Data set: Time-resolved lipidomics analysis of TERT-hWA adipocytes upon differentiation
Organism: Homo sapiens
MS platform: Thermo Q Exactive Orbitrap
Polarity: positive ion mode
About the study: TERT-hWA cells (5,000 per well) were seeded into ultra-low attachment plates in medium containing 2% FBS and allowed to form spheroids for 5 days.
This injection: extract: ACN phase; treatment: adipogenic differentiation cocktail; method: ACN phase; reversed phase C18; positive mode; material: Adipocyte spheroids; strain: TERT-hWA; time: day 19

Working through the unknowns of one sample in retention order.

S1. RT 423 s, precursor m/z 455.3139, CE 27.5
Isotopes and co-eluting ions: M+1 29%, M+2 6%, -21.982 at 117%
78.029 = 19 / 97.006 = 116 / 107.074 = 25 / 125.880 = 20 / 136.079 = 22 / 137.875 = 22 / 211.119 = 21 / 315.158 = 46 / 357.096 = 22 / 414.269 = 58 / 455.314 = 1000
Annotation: The ion is C27H44NaO4+. This scan alone may not settle the call.

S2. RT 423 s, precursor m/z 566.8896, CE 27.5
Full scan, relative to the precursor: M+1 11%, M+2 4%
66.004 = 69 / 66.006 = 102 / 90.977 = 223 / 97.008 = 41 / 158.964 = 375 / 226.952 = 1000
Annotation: Likely inorganic or metal-containing ion.

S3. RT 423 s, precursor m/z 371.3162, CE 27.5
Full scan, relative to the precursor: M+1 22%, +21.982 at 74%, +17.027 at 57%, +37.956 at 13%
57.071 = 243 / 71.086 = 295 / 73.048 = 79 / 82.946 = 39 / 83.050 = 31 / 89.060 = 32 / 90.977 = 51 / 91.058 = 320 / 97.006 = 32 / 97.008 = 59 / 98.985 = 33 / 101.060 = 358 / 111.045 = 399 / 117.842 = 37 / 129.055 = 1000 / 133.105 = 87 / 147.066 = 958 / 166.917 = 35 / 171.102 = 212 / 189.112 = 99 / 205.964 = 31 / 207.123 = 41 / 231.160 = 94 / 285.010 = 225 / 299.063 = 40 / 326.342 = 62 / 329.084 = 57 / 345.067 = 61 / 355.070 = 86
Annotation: [M+H]+ of C22H42O4, probably Di(2-ethylhexyl) adipate, CCCCC(CC)COC(=O)CCCCC(=O)OCC(CC)CCCC. Class: Fatty Acyls.
Possible structures for C22H42O4 [M+H]+ (probability): Di(2-ethylhexyl) adipate, CCCCC(CC)COC(=O)CCCCC(=O)OCC(CC)CCCC 85% | other 15%
Peak assignments: 57.071 C4H9+ from *CCCC | 71.086 C5H11+ | 101.060 C5H9O2+ | 111.045 C6H7O2+ | 129.055 C6H9O3+ | 147.066 C6H11O4+ | 171.102 C9H15O3+ | 189.112 C9H17O4+ (loss of C13H26) | 231.160 C12H23O4+ (loss of C10H20)

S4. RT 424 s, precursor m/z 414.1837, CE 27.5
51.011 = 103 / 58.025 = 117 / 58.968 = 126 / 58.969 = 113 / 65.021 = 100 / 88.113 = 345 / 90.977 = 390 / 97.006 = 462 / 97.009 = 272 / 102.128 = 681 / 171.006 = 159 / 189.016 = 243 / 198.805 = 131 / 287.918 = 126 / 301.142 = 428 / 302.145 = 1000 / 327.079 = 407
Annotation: Small ions: 102.128 C6H16N+, 88.113 C5H14N+. No formula scored well. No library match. The spectrum may be mixed.

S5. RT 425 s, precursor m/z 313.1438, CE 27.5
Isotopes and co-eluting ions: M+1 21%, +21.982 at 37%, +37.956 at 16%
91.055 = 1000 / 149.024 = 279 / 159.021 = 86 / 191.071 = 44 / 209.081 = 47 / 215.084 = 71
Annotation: Likely Benzyl butyl phthalate, CCCCOC(=O)c1ccccc1C(=O)OCc1ccccc1 or a close isomer (C19H20O4, [M+H]+). Class: Benzene and substituted derivatives.
Possible structures for C19H20O4 [M+H]+ (probability): Benzyl butyl phthalate, CCCCOC(=O)c1ccccc1C(=O)OCc1ccccc1 83% | other 17%
Peak assignments: 91.055 C7H7+ | 149.024 C8H5O3+ (loss of C11H16O) | 191.071 C11H11O3+ (loss of C8H10O) | 209.081 C11H13O4+ (loss of C8H8)

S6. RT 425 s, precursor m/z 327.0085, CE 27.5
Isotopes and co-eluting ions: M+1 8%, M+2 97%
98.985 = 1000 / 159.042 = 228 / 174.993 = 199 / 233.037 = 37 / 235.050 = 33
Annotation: Ion formula probably C9H19Cl3O4P+.

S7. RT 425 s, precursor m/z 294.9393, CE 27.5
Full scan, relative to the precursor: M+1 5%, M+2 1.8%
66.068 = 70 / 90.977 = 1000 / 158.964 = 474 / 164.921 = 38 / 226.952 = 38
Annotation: Likely inorganic or metal-containing ion.

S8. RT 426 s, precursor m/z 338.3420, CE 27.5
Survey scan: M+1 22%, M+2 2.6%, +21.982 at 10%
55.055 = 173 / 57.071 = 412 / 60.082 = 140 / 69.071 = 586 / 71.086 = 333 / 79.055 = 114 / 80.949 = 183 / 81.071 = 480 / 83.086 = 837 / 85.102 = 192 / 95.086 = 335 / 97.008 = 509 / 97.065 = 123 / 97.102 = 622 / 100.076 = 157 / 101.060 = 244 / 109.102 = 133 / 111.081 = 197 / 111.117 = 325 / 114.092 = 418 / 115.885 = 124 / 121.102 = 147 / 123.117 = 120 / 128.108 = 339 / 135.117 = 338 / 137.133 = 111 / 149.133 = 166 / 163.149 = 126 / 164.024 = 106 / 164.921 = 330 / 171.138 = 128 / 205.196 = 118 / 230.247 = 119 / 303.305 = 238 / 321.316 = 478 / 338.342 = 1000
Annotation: Tentatively the lipid FA 22:1 amide (C22H43NO, [M+H]+).
Peak assignments: 55.055 C4H7+ | 57.071 C4H9+ | 60.082 C3H10N+ | 69.071 C5H9+ | 71.086 C5H11+ | 79.055 C6H7+ | 81.071 C6H9+ | 83.086 C6H11+ | 85.102 C6H13+ | 95.086 C7H11+ | 97.065 C6H9O+ | 97.102 C7H13+ | 100.076 C5H10NO+ | 109.102 C8H13+ | 111.081 C7H11O+ | 111.117 C8H15+ | 114.092 C6H12NO+ | 121.102 C9H13+ | 123.117 C9H15+ | 128.108 C7H14NO+ | 135.117 C10H15+ | 137.133 C10H17+ | 149.133 C11H17+ (loss of C11H27NO) | 163.149 C12H19+ (loss of C10H25NO) | 303.305 C22H39+ (loss of H2O + NH3) | 321.316 C22H41O+ (loss of NH3) | 338.342 C22H44NO+ (precursor)

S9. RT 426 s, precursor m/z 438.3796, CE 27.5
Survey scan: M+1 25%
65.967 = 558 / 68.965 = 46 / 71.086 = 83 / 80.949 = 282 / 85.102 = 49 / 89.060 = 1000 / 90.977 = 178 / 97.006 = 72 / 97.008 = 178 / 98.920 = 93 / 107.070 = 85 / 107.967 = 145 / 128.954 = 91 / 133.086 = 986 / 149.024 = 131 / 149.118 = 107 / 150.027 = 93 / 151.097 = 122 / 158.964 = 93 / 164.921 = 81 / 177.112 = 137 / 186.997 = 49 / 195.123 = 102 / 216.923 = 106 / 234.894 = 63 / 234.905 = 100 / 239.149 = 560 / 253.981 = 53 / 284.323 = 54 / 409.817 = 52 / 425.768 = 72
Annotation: Ion C23H52NO6+, likely [M+NH4]+ of C23H48O6; structure open. Class: Organooxygen compounds.
Possible structures for C23H48O6 [M+NH4]+ (probability): 2-[2-[2-[2-(2-tridecoxyethoxy)ethoxy]ethoxy]ethoxy]ethanol, CCCCCCCCCCCCCOCCOCCOCCOCCOCCO 20% | CCCCCCCCCCCC(C)OCCOCCOCCOCCOCCO (in silico) 8% | other 72%
Peak assignments: 71.086 C5H11+ | 85.102 C6H13+ | 107.070 C4H11O3+ | 149.118 C7H17O3+ | 151.097 C6H15O4+ | 195.123 C8H19O5+ | 239.149 C10H23O6+ (loss of C13H29N)

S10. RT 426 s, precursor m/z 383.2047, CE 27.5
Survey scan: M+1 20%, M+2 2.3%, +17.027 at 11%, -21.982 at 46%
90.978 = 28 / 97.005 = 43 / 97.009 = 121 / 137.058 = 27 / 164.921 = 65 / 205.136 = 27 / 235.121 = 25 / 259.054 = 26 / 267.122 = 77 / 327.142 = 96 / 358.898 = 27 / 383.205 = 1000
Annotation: The ion is C18H32NaO7+. This scan alone may not settle the call.

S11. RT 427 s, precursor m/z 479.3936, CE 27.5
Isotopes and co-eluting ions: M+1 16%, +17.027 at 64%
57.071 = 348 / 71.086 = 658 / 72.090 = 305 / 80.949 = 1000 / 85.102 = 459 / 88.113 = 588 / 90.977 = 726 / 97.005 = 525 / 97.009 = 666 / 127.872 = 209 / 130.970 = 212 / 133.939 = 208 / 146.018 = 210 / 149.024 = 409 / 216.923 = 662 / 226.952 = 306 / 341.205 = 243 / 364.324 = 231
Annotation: Ion formula probably C29H52NO4+. The selected precursor is its M+1 isotope peak.

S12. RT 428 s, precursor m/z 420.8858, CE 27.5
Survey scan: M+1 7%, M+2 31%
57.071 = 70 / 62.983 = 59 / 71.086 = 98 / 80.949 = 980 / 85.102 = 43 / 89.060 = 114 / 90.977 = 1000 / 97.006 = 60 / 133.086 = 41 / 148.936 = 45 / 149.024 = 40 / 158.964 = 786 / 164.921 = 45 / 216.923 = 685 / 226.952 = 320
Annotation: Likely inorganic or metal-containing ion.

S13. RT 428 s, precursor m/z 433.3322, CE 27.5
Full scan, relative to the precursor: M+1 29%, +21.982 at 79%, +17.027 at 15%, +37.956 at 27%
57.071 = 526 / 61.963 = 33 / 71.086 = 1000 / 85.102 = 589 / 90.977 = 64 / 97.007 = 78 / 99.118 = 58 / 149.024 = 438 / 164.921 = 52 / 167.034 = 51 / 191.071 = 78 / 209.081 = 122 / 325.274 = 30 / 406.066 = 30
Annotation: Ion C27H45O4+, likely [M+H]+ of C27H44O4; structure open. Class: Benzene and substituted derivatives.
Possible structures for C27H44O4 [M+H]+ (probability): CC(C)CCCCCCCOC(=O)c1ccccc1C(=O)OCCCCCCC(C)C 14% | 2-O-decyl 1-O-nonyl benzene-1,2-dicarboxylate, CCCCCCCCCCOC(=O)c1ccccc1C(=O)OCCCCCCCCC 9% | other 77%
Peak assignments: 57.071 C4H9+ | 71.086 C5H11+ | 85.102 C6H13+ | 99.118 C7H15+ | 149.024 C8H5O3+ | 167.034 C8H7O4+ | 191.071 C11H11O3+ | 209.081 C11H13O4+

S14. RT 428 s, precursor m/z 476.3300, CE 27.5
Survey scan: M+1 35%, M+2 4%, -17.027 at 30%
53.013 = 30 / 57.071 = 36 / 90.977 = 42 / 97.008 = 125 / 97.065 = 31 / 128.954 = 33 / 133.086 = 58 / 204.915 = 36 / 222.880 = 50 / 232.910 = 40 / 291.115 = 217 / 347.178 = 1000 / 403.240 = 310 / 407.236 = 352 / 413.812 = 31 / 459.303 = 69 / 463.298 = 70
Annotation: Tentatively bis(2,4-ditert-butylphenyl) hydrogen phosphite, CC(C)(C)c1ccc(OP(O)Oc2ccc(C(C)(C)C)cc2C(C)(C)C)c(C(C)(C)C)c1 (C28H43O3P, [M+NH4]+). Class: Benzene and substituted derivatives.
Possible structures for C28H43O3P [M+NH4]+ (probability): bis(2,4-ditert-butylphenyl) hydrogen phosphite, CC(C)(C)c1ccc(OP(O)Oc2ccc(C(C)(C)C)cc2C(C)(C)C)c(C(C)(C)C)c1 56% | other 44%
Peak assignments: 291.115 C16H20O3P+ (loss of C12H27N) | 347.178 C20H28O3P+ (loss of C8H19N) | 403.240 C24H36O3P+ (loss of C4H11N) | 459.303 C28H44O3P+ (loss of NH3)

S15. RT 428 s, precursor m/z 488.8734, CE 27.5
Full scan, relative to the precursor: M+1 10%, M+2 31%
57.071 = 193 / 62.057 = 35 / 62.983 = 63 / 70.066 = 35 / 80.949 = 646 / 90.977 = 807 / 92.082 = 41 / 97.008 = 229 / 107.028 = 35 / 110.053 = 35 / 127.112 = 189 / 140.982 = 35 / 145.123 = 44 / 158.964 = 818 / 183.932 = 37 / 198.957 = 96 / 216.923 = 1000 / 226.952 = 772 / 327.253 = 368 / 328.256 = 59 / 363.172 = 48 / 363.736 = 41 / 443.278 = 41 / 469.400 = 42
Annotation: Likely inorganic or metal-containing ion.
